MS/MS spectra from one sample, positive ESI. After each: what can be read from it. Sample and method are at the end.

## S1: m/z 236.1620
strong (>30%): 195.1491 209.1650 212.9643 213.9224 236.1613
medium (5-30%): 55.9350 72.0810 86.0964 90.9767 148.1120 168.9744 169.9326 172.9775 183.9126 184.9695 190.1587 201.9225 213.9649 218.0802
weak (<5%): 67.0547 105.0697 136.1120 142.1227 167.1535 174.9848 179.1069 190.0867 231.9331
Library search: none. No confident formula. Small ions: 86.0964 C5H12N+, 72.0810 C4H10N+. RT 2.2 min.

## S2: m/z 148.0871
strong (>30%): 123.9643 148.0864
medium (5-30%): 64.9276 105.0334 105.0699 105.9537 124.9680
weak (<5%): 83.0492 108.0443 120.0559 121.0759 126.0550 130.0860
Ion formula probably C8H10N3+. The call may need more than this one scan. Some main peaks are unassigned, so the spectrum may be mixed. RT 2.4 min.

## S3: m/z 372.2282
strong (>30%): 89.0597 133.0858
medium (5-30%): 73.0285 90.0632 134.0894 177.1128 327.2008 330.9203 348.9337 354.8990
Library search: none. No confident formula. Small ions: 133.0858 C6H13O3+, 89.0597 C4H9O2+, 73.0285 C3H5O2+. Commonly read as 133.0858 (polyethylene glycol unit), 89.0597 (polyethylene glycol unit), though other structures fit. RT 0.6 min.

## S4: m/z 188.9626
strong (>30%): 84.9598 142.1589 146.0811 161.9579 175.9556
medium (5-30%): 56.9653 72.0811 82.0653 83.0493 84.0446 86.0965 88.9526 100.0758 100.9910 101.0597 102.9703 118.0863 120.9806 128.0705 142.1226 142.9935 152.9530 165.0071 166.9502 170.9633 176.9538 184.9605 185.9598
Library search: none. No confident formula. RT 0.5 min.

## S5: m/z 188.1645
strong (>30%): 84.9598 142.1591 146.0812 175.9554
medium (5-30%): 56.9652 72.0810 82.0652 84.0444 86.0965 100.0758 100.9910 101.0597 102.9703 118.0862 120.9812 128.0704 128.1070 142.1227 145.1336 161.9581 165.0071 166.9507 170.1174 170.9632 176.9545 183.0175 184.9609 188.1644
Ion C10H22NO2+, likely [M+H]+ of C10H21NO2; structure open. Some main peaks are unassigned, so the spectrum may be mixed. RT 0.8 min.

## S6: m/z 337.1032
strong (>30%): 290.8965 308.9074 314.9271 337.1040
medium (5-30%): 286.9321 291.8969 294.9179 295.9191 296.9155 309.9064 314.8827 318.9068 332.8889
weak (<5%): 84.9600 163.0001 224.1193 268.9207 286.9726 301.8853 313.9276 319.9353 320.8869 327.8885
Ion formula probably C18H18NaO5+. This ion alone may not settle the call. Some main peaks are unassigned, so the spectrum may be mixed. RT 1.4 min.

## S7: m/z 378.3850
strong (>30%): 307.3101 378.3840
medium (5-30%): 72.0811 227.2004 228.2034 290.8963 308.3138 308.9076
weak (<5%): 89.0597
Ion formula probably C24H48N3+. (p = 0.53). RT 2.2 min.
Peak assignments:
72.0811 C4H10N+
307.3101 C20H39N2+ loss of C4H9N
378.3840 C24H48N3+ (precursor)

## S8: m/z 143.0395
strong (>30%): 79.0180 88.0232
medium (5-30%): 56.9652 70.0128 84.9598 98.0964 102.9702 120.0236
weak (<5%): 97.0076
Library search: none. No confident formula. RT 2.2 min.

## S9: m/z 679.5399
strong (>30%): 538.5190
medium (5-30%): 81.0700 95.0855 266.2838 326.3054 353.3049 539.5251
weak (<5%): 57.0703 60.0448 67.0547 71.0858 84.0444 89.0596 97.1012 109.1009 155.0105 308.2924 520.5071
Tentatively the lipid PE-Cer 34:0;O3 (C36H75N2O7P, [M+H]+). (p = 0.57). RT 2.4 min.
Peak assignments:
57.0703 C4H9+
60.0448 C2H6NO+
67.0547 C5H7+
81.0700 C6H9+
84.0444 C4H6NO+
95.0855 C7H11+
109.1009 C8H13+
266.2838 C18H36N+
326.3054 C20H40NO2+
353.3049 C22H41O3+
538.5190 C34H68NO3+

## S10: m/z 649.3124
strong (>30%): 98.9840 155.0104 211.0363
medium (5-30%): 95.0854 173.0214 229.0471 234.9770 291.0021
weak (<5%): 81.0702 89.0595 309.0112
Ion formula probably C27H55O13P2+. (p = 0.61). RT 2.4 min.
Peak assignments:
81.0702 C6H9+
89.0595 C4H9O2+
95.0854 C7H11+
98.9840 H4O4P+
155.0104 C3H8O5P+
173.0214 C3H10O6P+
211.0363 C6H12O6P+
229.0471 C6H14O7P+
234.9770 C3H9O8P2+
291.0021 C6H13O9P2+

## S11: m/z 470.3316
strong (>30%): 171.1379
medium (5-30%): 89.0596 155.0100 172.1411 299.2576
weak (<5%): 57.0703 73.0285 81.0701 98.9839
Likely CCCCCCCC(=O)OCCOCCOCCOCCOCCOCCOCCO (C22H44O9, [M+NH4]+). (p = 0.70). RT 2.4 min.
Ranked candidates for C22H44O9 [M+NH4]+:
CCCCCCCC(=O)OCCOCCOCCOCCOCCOCCOCCO 0.70
none of these 0.30
Peak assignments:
89.0596 C4H9O2+ from *CCOCCO
171.1379 C10H19O2+ from *CCOC(=O)CCCCCCC

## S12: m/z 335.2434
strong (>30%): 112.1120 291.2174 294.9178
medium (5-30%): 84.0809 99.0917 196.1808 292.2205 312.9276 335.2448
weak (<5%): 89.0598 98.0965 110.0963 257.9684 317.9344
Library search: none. No confident formula. Small ions: 112.1120 C7H14N+, 99.0917 C5H11N2+, 84.0809 C5H10N+. RT 2.1 min.

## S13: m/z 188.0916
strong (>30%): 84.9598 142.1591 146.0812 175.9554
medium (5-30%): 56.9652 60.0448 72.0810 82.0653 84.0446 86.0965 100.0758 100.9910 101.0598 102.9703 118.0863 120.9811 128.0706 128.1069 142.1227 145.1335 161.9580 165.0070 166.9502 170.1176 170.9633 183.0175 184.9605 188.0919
Ion formula probably C8H14NO4+. Some main peaks are unassigned, so the spectrum may be mixed. RT 1.3 min.

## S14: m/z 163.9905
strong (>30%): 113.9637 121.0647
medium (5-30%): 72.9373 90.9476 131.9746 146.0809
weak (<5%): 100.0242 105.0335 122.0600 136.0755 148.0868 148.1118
Likely iron adduct ion: FeC5H6N3+. This scan alone may not settle the call. (p = 0.75). RT 2.4 min.

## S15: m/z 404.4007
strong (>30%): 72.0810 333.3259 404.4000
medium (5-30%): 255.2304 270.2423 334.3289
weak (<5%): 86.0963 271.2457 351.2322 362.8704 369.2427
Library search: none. Tentative formulas, best first: C26H50N3+ (43% of fragment height). Small ions: 72.0810 C4H10N+. RT 2.2 min.

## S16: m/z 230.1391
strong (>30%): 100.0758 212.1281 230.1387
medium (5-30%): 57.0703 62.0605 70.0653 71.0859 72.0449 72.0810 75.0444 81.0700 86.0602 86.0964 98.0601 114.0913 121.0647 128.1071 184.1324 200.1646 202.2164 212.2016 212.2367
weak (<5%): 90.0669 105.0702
Ion formula probably C11H20NO4+. (p = 0.58). RT 2.4 min.
Peak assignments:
57.0703 C4H9+
62.0605 C2H8NO+
70.0653 C4H8N+
71.0859 C5H11+
72.0449 C3H6NO+
72.0810 C4H10N+
75.0444 C3H7O2+
81.0700 C6H9+
86.0602 C4H8NO+
86.0964 C5H12N+
98.0601 C5H8NO+
100.0758 C5H10NO+
105.0702 C8H9+
114.0913 C6H12NO+
121.0647 C8H9O+
128.1071 C7H14NO+
184.1324 C10H18NO2+ loss of CH2O2
212.1281 C11H18NO3+ loss of H2O
230.1387 C11H20NO4+ (precursor)

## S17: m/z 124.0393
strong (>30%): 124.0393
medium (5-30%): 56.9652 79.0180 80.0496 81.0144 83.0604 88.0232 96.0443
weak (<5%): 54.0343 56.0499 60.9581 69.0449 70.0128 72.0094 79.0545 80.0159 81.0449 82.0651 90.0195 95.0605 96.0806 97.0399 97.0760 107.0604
Ion C6H6NO2+, likely [M+H]+ of C6H5NO2; structure open. RT 2.4 min.

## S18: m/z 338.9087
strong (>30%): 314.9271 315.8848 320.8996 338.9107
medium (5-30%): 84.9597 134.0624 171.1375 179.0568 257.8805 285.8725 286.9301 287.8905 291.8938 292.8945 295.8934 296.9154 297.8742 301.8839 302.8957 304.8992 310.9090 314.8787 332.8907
Reads as inorganic or metal-containing ion. (p = 0.80). RT 1.2 min.

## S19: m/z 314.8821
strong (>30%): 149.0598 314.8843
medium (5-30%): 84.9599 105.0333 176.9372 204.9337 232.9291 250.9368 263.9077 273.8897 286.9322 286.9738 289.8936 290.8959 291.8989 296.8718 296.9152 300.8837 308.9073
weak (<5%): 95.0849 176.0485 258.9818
Reads as inorganic or metal-containing ion. (p = 0.80). RT 1.6 min.

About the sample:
Instrument: Q Exactive
Study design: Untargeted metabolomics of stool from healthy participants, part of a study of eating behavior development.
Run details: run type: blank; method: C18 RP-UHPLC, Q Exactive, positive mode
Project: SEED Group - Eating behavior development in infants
